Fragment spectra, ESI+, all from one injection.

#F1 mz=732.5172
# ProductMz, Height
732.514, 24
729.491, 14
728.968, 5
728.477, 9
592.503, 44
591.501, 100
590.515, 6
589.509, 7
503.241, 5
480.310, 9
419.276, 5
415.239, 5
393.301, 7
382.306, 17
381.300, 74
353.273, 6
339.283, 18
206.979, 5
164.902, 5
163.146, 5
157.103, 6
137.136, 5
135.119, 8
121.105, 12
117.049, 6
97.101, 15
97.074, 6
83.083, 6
Tentative composition C39H75NO9P+. Likely class: Glycerophospholipids. Elutes at 8.4 min.
Fragment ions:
- 97.101 C7H13+
- 381.300 C23H41O4+
- 393.301 C24H41O4+
- 480.310 C23H47NO7P+
- 590.515 C37H68NO4+
- 591.501 C37H67O5+
- 732.514 precursor

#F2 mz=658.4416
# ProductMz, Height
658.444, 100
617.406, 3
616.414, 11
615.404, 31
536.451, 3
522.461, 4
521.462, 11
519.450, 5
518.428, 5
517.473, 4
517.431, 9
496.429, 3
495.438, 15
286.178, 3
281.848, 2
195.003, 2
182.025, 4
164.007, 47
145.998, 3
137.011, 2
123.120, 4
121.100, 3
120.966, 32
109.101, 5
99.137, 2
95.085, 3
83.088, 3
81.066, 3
Ion formula C33H66NNaO8P+; adduct and structure open. Elutes at 8.3 min.

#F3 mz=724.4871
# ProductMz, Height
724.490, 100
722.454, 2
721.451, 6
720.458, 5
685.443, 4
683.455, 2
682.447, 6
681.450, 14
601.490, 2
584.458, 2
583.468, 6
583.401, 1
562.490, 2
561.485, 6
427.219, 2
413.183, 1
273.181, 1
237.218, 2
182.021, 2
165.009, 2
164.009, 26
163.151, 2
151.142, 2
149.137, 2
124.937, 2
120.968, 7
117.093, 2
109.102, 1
Tentative composition C38H72NNaO8P+. Elutes at 9.2 min.
Fragment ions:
- 109.102 C8H13+
- 120.968 C2H2O4P+
- 164.009 C2H8NNaO4P+
- 237.218 C14H30NaO+
- 273.181 C16H26NaO2+
- 583.468 C36H64NaO4+
- 681.450 C36H67NaO8P+ (C2H5N lost)
- 724.490 precursor

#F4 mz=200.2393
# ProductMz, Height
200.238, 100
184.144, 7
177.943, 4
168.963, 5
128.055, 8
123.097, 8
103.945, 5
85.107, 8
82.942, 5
Tentative composition C13H30N+. A better scan would help confirm this. Elutes at 7.5 min.

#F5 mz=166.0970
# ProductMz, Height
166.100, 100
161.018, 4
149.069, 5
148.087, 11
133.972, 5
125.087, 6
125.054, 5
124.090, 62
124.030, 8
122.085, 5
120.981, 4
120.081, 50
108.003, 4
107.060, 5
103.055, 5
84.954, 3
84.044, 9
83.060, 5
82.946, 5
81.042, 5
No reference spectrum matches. No confident formula. Neutral losses: H2O to 148.087. Small ions: 120.081 C8H10N+, 107.060 C6H7N2+, 84.044 C4H6NO+, 83.060 C4H7N2+. Elutes at 7.1 min.

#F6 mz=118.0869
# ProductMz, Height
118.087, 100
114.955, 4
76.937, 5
Tentative composition C5H12NO2+. A better scan would help confirm this. Elutes at 6.4 min.

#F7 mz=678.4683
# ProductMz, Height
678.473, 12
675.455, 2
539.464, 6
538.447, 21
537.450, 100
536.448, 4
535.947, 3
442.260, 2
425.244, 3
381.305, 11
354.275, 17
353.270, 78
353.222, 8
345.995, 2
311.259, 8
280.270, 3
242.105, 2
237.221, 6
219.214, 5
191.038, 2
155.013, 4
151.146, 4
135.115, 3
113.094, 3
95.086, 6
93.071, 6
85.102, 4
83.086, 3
Likely the lipid PS O-29:1 (C35H68NO9P, [M+H]+). Elutes at 7.4 min.
Fragment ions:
- 95.086 C7H11+
- 237.221 C16H29O+
- 311.259 C19H35O3+
- 353.222 C20H34O3P+
- 353.270 C21H37O4+
- 537.450 C33H61O5+
- 538.447 C32H60NO5+
- 539.464 C33H63O5+
- 678.473 precursor

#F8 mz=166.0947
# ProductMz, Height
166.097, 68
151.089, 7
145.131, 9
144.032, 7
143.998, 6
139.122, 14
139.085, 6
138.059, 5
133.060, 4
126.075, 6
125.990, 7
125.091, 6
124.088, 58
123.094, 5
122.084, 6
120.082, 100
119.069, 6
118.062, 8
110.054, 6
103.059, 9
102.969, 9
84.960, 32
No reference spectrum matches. No confident formula. Small ions: 119.069 C5H11O3+. Elutes at 4.9 min.

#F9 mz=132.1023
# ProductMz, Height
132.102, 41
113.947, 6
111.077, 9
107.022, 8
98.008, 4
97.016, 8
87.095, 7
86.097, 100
Tentatively Leucine, CC(C)CC(N)C(=O)O or a related isomer (C6H13NO2, [M+H]+). Likely class: Carboxylic acids and derivatives. Elutes at 4.8 min.
Fragment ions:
- 86.097 C5H12N+ (CH2O2 lost)
- 132.102 precursor
Possible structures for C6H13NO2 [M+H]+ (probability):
- 52% Leucine, CC(C)CC(N)C(=O)O
- 5% Isoleucine, CCC(C)C(N)C(=O)O
- 43% other

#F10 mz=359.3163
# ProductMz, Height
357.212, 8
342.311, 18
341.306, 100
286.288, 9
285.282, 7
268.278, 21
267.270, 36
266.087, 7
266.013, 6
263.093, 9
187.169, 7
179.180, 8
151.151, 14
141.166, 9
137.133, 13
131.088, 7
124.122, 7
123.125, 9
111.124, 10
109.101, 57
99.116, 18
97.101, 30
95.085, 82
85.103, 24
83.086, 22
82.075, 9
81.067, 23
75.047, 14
Likely the lipid MG 18:0 (C21H42O4, [M+H]+). Elutes at 7.2 min.
Fragment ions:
- 83.086 C6H11+
- 95.085 C7H11+
- 97.101 C7H13+
- 99.116 C7H15+
- 109.101 C8H13+
- 137.133 C10H17+
- 179.180 C13H23+
- 187.169 C11H23O2+
- 267.270 C18H35O+ (C3H8O3 lost)
- 341.306 C21H41O3+ (H2O lost)

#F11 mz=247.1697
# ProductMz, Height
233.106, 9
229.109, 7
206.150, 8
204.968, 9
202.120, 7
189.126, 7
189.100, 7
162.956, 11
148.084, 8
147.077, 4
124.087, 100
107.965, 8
Tentative composition C16H23O2+. Elutes at 7.7 min.

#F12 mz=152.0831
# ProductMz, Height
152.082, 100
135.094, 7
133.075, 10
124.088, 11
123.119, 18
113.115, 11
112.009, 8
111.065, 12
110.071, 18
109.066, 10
Tentative composition C7H10N3O+. A better scan would help confirm this. Elutes at 9.0 min.

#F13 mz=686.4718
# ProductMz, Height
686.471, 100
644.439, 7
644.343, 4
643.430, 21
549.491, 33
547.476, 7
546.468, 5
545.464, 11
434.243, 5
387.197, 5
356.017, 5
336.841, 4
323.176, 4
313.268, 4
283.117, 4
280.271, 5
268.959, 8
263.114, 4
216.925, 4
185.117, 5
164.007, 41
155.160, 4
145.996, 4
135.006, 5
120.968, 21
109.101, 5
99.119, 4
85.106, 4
Likely formula C35H70NO8P ([M+Na]+, ion C35H70NNaO8P+). Likely class: Glycerophospholipids. Elutes at 9.7 min.
Fragment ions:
- 109.101 C8H13+
- 120.968 C2H2O4P+
- 164.007 C2H8NNaO4P+
- 185.117 C10H17O3+
- 643.430 C33H65NaO8P+ (C2H5N lost)
- 686.471 precursor

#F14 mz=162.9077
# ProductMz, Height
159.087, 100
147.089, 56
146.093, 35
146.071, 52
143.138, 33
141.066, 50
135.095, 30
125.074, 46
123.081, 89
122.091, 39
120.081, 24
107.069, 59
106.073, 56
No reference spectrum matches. No confident formula. Elutes at 9.3 min.

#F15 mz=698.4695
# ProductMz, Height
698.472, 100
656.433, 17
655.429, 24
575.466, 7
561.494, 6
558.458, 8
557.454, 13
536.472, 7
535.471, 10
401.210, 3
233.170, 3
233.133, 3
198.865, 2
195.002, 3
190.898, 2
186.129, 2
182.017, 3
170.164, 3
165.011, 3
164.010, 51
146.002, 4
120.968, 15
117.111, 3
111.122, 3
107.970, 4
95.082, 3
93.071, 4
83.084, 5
Likely formula C36H70NO8P ([M+Na]+, ion C36H70NNaO8P+). Likely class: Glycerophospholipids. A better scan would help confirm this. Elutes at 8.8 min.
Fragment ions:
- 120.968 C2H2O4P+
- 186.129 C13H16N+
- 233.133 C18H17+
- 401.210 C20H34O6P+
- 557.454 C34H62NaO4+
- 575.466 C34H64NaO5+
- 655.429 C34H65NaO8P+ (C2H5N lost)
- 698.472 precursor

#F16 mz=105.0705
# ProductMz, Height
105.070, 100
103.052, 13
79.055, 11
Tentative composition C8H9+. A better scan would help confirm this. Elutes at 6.0 min.

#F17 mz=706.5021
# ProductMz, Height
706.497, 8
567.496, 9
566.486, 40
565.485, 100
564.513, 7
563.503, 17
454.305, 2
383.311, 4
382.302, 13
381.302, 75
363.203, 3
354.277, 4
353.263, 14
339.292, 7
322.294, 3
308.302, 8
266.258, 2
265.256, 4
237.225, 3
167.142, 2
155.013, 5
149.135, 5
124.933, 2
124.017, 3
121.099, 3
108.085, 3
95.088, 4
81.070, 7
Tentatively the lipid PE 32:1;O (C37H72NO9P, [M+H]+). Elutes at 8.0 min.
Fragment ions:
- 81.070 C6H9+
- 563.503 C36H67O4+
- 565.485 C35H65O5+
- 567.496 C35H67O5+
- 706.497 precursor

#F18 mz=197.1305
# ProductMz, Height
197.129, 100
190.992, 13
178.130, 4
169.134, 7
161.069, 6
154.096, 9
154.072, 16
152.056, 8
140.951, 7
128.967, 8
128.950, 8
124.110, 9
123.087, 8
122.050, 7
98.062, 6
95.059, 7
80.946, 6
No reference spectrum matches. No confident formula. Neutral losses: CO to 169.134. Small ions: 169.134 C9H17N2O+. Elutes at 6.4 min.

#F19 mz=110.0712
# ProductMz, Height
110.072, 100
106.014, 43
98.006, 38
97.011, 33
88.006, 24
Tentative composition C5H8N3+. A better scan would help confirm this. Much of the strong signal is not assigned to this ion. Elutes at 7.8 min.

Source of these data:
Source: Escherichia coli
Instrument: maXis 4G
Preparation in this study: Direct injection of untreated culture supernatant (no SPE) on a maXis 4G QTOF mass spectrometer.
Sample: method: direct injection, maXis 4G; extract: untreated, no SPE; setting: American Gut bloom isolates; material: culture supernatant
Dataset: AMG Bloom Attack untreated supernatant
